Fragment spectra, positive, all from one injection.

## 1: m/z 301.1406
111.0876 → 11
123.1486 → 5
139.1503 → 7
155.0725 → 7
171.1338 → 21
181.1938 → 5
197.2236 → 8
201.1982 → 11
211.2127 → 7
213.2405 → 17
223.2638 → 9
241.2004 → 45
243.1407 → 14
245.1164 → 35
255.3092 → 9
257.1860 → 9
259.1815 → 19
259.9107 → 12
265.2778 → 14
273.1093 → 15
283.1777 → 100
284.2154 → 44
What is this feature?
Best ion formula, uncertain: C16H22NaO4+. Much of the strong signal is not assigned to this ion. It comes off at 22.0 min.

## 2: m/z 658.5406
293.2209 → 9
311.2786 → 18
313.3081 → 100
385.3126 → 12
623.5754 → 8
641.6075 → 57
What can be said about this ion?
Composition C41H72NO5+; not identified further. A better scan would help confirm this. It comes off at 22.0 min.

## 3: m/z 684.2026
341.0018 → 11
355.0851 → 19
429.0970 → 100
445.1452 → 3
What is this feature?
Likely siloxane background ion. A better scan would help confirm this. Confidence 0.93. It comes off at 22.0 min.

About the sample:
Source: Homo sapiens
Acquired on: LTQ Orbitrap Velos
Run details: method: lipidomics LC-MS/MS positive mode, LTQ Orbitrap Velos; extract: chloroform/methanol lipid phase (MPLEx); material: hepatocarcinoma cell line cells; time: 24 h; treatment: mock infection (no virus)
Dataset: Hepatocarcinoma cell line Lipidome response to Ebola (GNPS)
